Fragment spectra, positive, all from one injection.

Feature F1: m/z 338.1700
top: 86.0965 [C5H12N+], 120.0809 [C8H10N+]. high: 72.0811 [C4H10N+], 84.0809 [C5H10N+], 221.1292 [C12H17N2O2+]. mid: 70.0655 [C4H8N+], 74.0602 [C3H8NO+], 110.0712 [C5H8N3+], 127.0500 [C5H7N2O2+], 129.1022 [C6H13N2O+], 136.0759 [C8H10NO+], 226.0811, 338.1721 [precursor]. low: 56.0498 [C3H6N+], 60.0449 [C2H6NO+], 71.0266, 77.9779, 84.0446 [C4H6NO+], 87.0550 [C3H7N2O+], 101.0708 [C4H9N2O+], 102.0553 [C4H8NO2+], 130.0862 [C6H12NO2+], 133.0592, 144.0003, 147.1131 [C6H15N2O2+], 165.0541 [C9H9O3+], 166.0859 [C9H12NO2+], 177.1024 [C10H13N2O+], 182.0821 [C9H12NO3+], 239.1046.
Call: Tentatively Ala-Thr-Phe, CC(N)C(=O)NC(C(=O)NC(Cc1ccccc1)C(=O)O)C(C)O or a related isomer (C16H23N3O5, [M+H]+). It comes off at 0.8 min.

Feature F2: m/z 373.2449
top: 86.0966 [C5H12N+]. high: 147.0766 [C5H11N2O3+]. mid: 70.0655 [C4H8N+], 72.0811 [C4H10N+], 84.0444 [C4H6NO+], 84.0810 [C5H10N+], 129.1023 [C6H13N2O+], 130.0501 [C5H8NO3+], 130.0865 [C6H12NO2+], 147.1130 [C6H15N2O2+], 199.1806 [C11H23N2O+]. low: 101.0713 [C4H9N2O+], 102.0550 [C4H8NO2+], 110.0714, 120.0810 [C8H10N+], 132.1020 [C6H14NO2+], 156.0767, 171.1498 [C9H19N2O+], 185.1658, 199.1444, 226.0802, 227.1762 [C12H23N2O2+], 260.1607 [C11H22N3O4+], 260.1982.
Call: Tentatively Ile-Ile-Gln, CCC(C)C(N)C(=O)NC(C(=O)NC(CCC(N)=O)C(=O)O)C(C)CC or a related isomer (C17H32N4O5, [M+H]+). It comes off at 0.9 min.
Candidates for C17H32N4O5 [M+H]+, with the chance of each: Ile-Ile-Gln, CCC(C)C(N)C(=O)NC(C(=O)NC(CCC(N)=O)C(=O)O)C(C)CC 0.16 | Ile-Leu-Gln, CCC(C)C(N)C(=O)NC(CC(C)C)C(=O)NC(CCC(N)=O)C(=O)O 0.05 | Leu-Ile-Gln, CCC(C)C(NC(=O)C(N)CC(C)C)C(=O)NC(CCC(N)=O)C(=O)O 0.04 | Leu-Leu-Gln, CC(C)CC(N)C(=O)NC(CC(C)C)C(=O)NC(CCC(N)=O)C(=O)O 0.04 | other 0.71

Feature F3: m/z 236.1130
top: 120.0809. mid: 70.0292, 70.0655, 86.0966, 110.0715, 130.0655, 147.0444 [C9H7O2+ (loss of H11NO4)], 166.0868. low: 60.0447, 69.0703 [C5H9+], 72.0812, 74.0602, 84.0811, 136.0757, 167.0851, 170.0610, 175.0866, 177.0545, 213.9228, 217.0705.
Call: The ion is C9H18NO6+. A better scan would help confirm this. It comes off at 0.9 min.

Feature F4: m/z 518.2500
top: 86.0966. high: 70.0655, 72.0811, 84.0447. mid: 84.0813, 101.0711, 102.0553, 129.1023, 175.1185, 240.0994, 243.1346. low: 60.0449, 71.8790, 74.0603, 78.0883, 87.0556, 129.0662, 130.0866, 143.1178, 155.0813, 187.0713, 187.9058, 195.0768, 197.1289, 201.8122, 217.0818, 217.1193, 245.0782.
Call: Fragments with one fitting formula: 130.0866 C6H12NO2+, 129.0662 C5H9N2O2+, 102.0553 C4H8NO2+, 101.0711 C4H9N2O+, 87.0556 C3H7N2O+, 86.0966 C5H12N+, 84.0813 C5H10N+, 84.0447 C4H6NO+, 74.0603 C3H8NO+, 72.0811 C4H10N+, 70.0655 C4H8N+, 60.0449 C2H6NO+. Commonly read as 86.0966 (leucine or isoleucine immonium), 84.0813 (lysine or pipecolate immonium), 84.0447 (glutamate or glutamine fragment), though other structures fit. No formula scored well. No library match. It comes off at 0.9 min.

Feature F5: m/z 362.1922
top: 74.0603 [C3H8NO+], 86.0966 [C5H12N+], 203.1027 [C8H15N2O4+]. high: 102.0548 [C4H8NO2+], 119.0815 [C4H11N2O2+], 132.1019 [C6H14NO2+], 140.0710 [C7H10NO2+], 231.0980 [C9H15N2O5+]. mid: 56.0499 [C3H6N+], 70.0656 [C4H8N+], 72.0811 [C4H10N+], 84.0445 [C4H6NO+], 84.0810 [C5H10N+], 101.0709 [C4H9N2O+], 110.0713 [C5H8N3+], 129.1022 [C6H13N2O+], 159.0767 [C6H11N2O3+], 168.0660 [C8H10NO3+], 185.0924 [C8H13N2O3+], 195.0766 [C9H11N2O3+], 197.1288 [C10H17N2O2+], 230.1137 [C9H16N3O4+], 243.1346 [C11H19N2O4+]. low: 83.0608 [C4H7N2+], 88.0397 [C3H6NO2+], 113.0710 [C5H9N2O+], 120.0812 [C8H10N+], 130.0868 [C6H12NO2+], 143.1171 [C7H15N2O+], 147.1127 [C6H15N2O2+], 167.0817 [C8H11N2O2+], 170.0457 [C7H8NO4+], 212.1037 [C9H14N3O3+], 213.0873 [C9H13N2O4+], 215.1398 [C10H19N2O3+], 242.1498.
Call: Tentatively Thr-Glu-Ile, CCC(C)C(NC(=O)C(CCC(=O)O)NC(=O)C(N)C(C)O)C(=O)O or a related isomer (C15H27N3O7, [M+H]+). Class: Polypeptides. It comes off at 0.8 min.
Candidates for C15H27N3O7 [M+H]+, with the chance of each: Thr-Glu-Leu, CC(C)CC(NC(=O)C(CCC(=O)O)NC(=O)C(N)C(C)O)C(=O)O 0.25 | Thr-Glu-Ile, CCC(C)C(NC(=O)C(CCC(=O)O)NC(=O)C(N)C(C)O)C(=O)O 0.09 | other 0.66

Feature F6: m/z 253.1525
top: 253.1523 [precursor]. mid: 110.0715, 120.0808 [C8H10N+], 154.0840 [C6H13NNaO2+ (loss of C5H9NO)]. low: 51.0126, 52.9924, 57.0708 [C4H9+], 70.0653 [C4H8N+], 84.0811 [C5H10N+], 86.0966 [C5H12N+], 127.0870 [C6H11N2O+], 130.0869 [C6H12NO2+], 136.0765 [C8H10NO+], 140.0687 [C5H11NNaO2+], 156.0772, 177.0250.
Call: Ion C11H22N2NaO3+, likely [M+Na]+ of C11H22N2O3; structure open. Class: Carboxylic acids and derivatives. It comes off at 0.9 min.

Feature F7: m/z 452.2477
top: 452.2489 [precursor]. high: 70.0654 [C4H8N+], 324.1890. mid: 72.0810 [C4H10N+], 84.0809 [C5H10N+], 86.0966 [C5H12N+], 110.0714 [C5H8N3+], 120.0810 [C8H10N+], 151.0480 [C5H8N2NaO2+], 169.0587 [C5H10N2NaO3+], 209.1394, 211.1052 [C8H16N2NaO3+], 237.1347, 278.1842 [C13H25N3NaO2+], 407.2266 [C18H32N4NaO5+ (loss of CH3NO)]. low: 74.0607 [C3H8NO+], 78.0345 [C5H4N+], 84.0444 [C4H6NO+], 136.0758 [C8H10NO+], 166.0611 [C7H8N3O2+], 220.1094, 225.0971, 253.9050, 325.1920, 381.2123, 425.9460, 435.2203 [C19H32N4NaO6+ (loss of NH3)].
Call: Ion C19H35N5NaO6+, likely [M+Na]+ of C19H35N5O6; structure open. It comes off at 0.9 min.

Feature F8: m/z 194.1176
top: 135.0442 [C8H7O2+ (loss of C3H9N)], 194.1177 [precursor]. mid: 58.0657 [C3H8N+], 188.9248. low: 107.0490 [C7H7O+ (loss of C4H9NO)], 170.9141.
Call: Tentatively (4-carboxyphenyl)methyl-trimethylazanium, C[N+](C)(C)Cc1ccc(C(=O)O)cc1 or a related isomer (C11H16NO2, [M]+). It comes off at 0.9 min.
Candidates for C11H16NO2 [M]+, with the chance of each: (4-carboxyphenyl)methyl-trimethylazanium, C[N+](C)(C)Cc1ccc(C(=O)O)cc1 0.43 | (3-carboxyphenyl)methyl-trimethylazanium, C[N+](C)(C)Cc1cccc(C(=O)O)c1 0.03 | other 0.54

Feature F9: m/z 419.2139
top: 72.0812 [C4H10N+], 86.0966 [C5H12N+], 173.1288 [C8H17N2O2+]. high: 70.0654 [C4H8N+], 127.0505 [C5H7N2O2+], 201.0874 [C8H13N2O4+], 201.1238 [C9H17N2O3+]. mid: 74.0604 [C3H8NO+], 84.0446 [C4H6NO+], 87.0556 [C3H7N2O+], 88.0396 [C3H6NO2+], 90.0551 [C3H8NO2+], 101.0712 [C4H9N2O+], 102.0552 [C4H8NO2+], 132.1024 [C6H14NO2+], 145.0613 [C5H9N2O3+], 173.0565 [C6H9N2O4+], 247.1292 [C10H19N2O5+]. low: 60.0449 [C2H6NO+], 84.0810 [C5H10N+], 110.0717 [C5H8N3+], 129.1026 [C6H13N2O+], 155.0816 [C7H11N2O2+], 157.0609 [C6H9N2O3+], 159.0767 [C6H11N2O3+], 171.1138 [C8H15N2O2+], 175.1194 [C6H15N4O2+], 187.1081 [C8H15N2O3+], 189.0866 [C7H13N2O4+], 203.0673 [C7H11N2O5+], 217.0821 [C8H13N2O5+], 219.0995, 229.1180 [C10H17N2O4+], 243.1357, 288.0823 [C10H14N3O7+], 302.1347 [C12H20N3O6+].
Call: Ion C17H31N4O8+, likely [M+H]+ of C17H30N4O8; structure open. It comes off at 0.8 min.

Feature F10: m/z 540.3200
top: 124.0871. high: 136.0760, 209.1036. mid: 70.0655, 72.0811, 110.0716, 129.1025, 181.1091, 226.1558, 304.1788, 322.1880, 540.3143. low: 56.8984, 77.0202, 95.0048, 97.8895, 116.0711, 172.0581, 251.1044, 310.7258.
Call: Fragments with one fitting formula: 136.0760 C8H10NO+, 129.1025 C6H13N2O+, 124.0871 C6H10N3+, 72.0811 C4H10N+, 70.0655 C4H8N+. Commonly read as 136.0760 (tyrosine immonium), 70.0655 (proline immonium), though other structures fit. No formula scored well. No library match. It comes off at 0.8 min.

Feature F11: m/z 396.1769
top: 120.0809 [C8H10N+]. high: 249.1239 [C13H17N2O3+]. mid: 102.0552 [C4H8NO2+], 213.0874 [C9H13N2O4+], 277.1184 [C14H17N2O4+]. low: 70.0655, 72.0812 [C4H10N+], 84.0446 [C4H6NO+], 84.0810, 86.0966 [C5H12N+], 110.0714, 121.0842, 130.0502, 185.0926, 186.0916 [C12H12NO+], 231.0972 [C9H15N2O5+], 378.1663.
Call: Tentatively Phe-Glu-Thr, CC(O)C(NC(=O)C(CCC(=O)O)NC(=O)C(N)Cc1ccccc1)C(=O)O or a related isomer (C18H25N3O7, [M+H]+). It comes off at 0.9 min.
Candidates for C18H25N3O7 [M+H]+, with the chance of each: Phe-Glu-Thr, CC(O)C(NC(=O)C(CCC(=O)O)NC(=O)C(N)Cc1ccccc1)C(=O)O 0.40 | Glu-Phe-Thr, CC(O)C(NC(=O)C(Cc1ccccc1)NC(=O)C(N)CCC(=O)O)C(=O)O 0.20 | other 0.40

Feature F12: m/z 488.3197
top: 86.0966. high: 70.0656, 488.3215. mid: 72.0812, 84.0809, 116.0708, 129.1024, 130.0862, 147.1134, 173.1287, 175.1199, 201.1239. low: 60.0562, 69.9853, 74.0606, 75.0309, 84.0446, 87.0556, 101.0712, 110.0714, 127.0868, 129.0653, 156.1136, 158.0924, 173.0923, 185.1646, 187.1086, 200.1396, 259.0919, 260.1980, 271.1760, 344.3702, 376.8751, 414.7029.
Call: Fragments with one fitting formula: 158.0924 C6H12N3O2+, 129.1024 C6H13N2O+, 116.0708 C5H10NO2+, 101.0712 C4H9N2O+, 86.0966 C5H12N+, 84.0809 C5H10N+, 84.0446 C4H6NO+, 72.0812 C4H10N+, 70.0656 C4H8N+. Commonly read as 86.0966 (leucine or isoleucine immonium), 70.0656 (proline immonium), though other structures fit. No formula scored well. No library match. It comes off at 0.8 min.

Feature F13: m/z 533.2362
top: 70.0655 [C4H8N+]. high: 86.0967 [C5H12N+], 141.1025 [C7H13N2O+], 169.0972 [C8H13N2O2+], 318.1482 [C13H24N3O4S+]. mid: 72.0812 [C4H10N+], 74.0604 [C3H8NO+], 129.1028 [C6H13N2O+], 221.0960. low: 60.0451 [C2H6NO+], 80.8834, 84.0447 [C4H6NO+], 84.0810 [C5H10N+], 110.0717 [C5H8N3+], 126.0549 [C6H8NO2+], 129.0661 [C5H9N2O2+], 143.0815 [C6H11N2O2+], 143.1180 [C7H15N2O+], 171.0762 [C7H11N2O3+], 201.0883, 201.1234 [C9H17N2O3+], 216.0980 [C8H14N3O4+], 234.1452 [C9H20N3O4+], 319.1522, 469.1806.
Call: Ion C21H37N6O8S+, likely [M+H]+ of C21H36N6O8S; structure open. It comes off at 1.0 min.
Candidates for C21H36N6O8S [M+H]+, with the chance of each: CSCCC(NC(=O)C(C)NC(=O)C1CCCN1C(=O)C(NC(=O)C(N)CC(N)=O)C(C)O)C(=O)O (in silico) 0.11 | other 0.89

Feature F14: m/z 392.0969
top: 70.0655 [C4H8N+], 86.0965 [C5H12N+], 392.0960 [precursor]. high: 72.0812 [C4H10N+], 84.0446 [C4H6NO+], 84.0811 [C5H10N+], 120.0807 [C8H10N+], 129.1023, 130.0865 [C6H12NO2+], 132.1022 [C6H14NO2+], 175.1077, 189.1234, 203.1033. mid: 74.0603 [C3H8NO+], 83.0608, 104.0529, 110.0716, 116.0712 [C5H10NO2+], 143.1178, 157.0977, 159.0768, 166.0870 [C9H12NO2+], 169.1331, 171.0768, 185.0921, 198.0876, 217.1371, 309.1843, 329.1835. low: 60.0453 [C2H6NO+], 116.0380, 130.1059, 133.1063, 140.0287, 170.0928, 226.0825.
Call: Ion C16H19NNaO9+, likely [M+Na]+ of C16H19NO9; structure open. Another ion of the same compound would help confirm this. It comes off at 1.0 min.

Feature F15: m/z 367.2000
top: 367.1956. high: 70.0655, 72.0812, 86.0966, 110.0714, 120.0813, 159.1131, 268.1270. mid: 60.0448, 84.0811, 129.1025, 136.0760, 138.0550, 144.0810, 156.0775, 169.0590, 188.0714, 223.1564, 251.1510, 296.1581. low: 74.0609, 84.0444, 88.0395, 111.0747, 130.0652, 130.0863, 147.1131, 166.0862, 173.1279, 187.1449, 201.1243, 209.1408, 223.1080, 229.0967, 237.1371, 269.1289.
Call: Fragments with one fitting formula: 159.1131 C7H15N2O2+, 147.1131 C6H15N2O2+, 144.0810 C10H10N+, 136.0760 C8H10NO+, 130.0652 C9H8N+, 129.1025 C6H13N2O+, 120.0813 C8H10N+, 110.0714 C5H8N3+, 88.0395 C3H6NO2+, 86.0966 C5H12N+, 84.0811 C5H10N+, 84.0444 C4H6NO+, 74.0609 C3H8NO+, 72.0812 C4H10N+, 70.0655 C4H8N+, 60.0448 C2H6NO+. Commonly read as 136.0760 (tyrosine immonium), 120.0813 (phenylalanine immonium), 110.0714 (histidine immonium), though other structures fit. No formula scored well. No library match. It comes off at 0.8 min.

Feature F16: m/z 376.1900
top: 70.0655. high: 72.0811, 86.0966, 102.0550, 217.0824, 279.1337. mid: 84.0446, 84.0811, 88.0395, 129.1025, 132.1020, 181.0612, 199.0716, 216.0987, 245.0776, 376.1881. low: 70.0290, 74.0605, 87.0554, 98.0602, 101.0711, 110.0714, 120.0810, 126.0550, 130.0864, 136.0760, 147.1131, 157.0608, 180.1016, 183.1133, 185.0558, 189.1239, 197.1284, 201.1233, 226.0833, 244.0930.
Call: Fragments with one fitting formula: 147.1131 C6H15N2O2+, 132.1020 C6H14NO2+, 129.1025 C6H13N2O+, 110.0714 C5H8N3+, 102.0550 C4H8NO2+, 88.0395 C3H6NO2+, 87.0554 C3H7N2O+, 86.0966 C5H12N+, 84.0811 C5H10N+, 84.0446 C4H6NO+, 72.0811 C4H10N+, 70.0655 C4H8N+. Commonly read as 86.0966 (leucine or isoleucine immonium), 84.0446 (glutamate or glutamine fragment), 70.0655 (proline immonium), though other structures fit. Tentative formulas, best first: C16H30N3O5S+ (score 0.30, explains 95%). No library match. It comes off at 0.8 min.

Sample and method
Organism or sample type: Mus musculus
Instrument: Q Exactive
Method: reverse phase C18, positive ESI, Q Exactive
Extract: methanol-water (1:1)
Dataset: ABX 3D Mouse Plates 1-16
Accession: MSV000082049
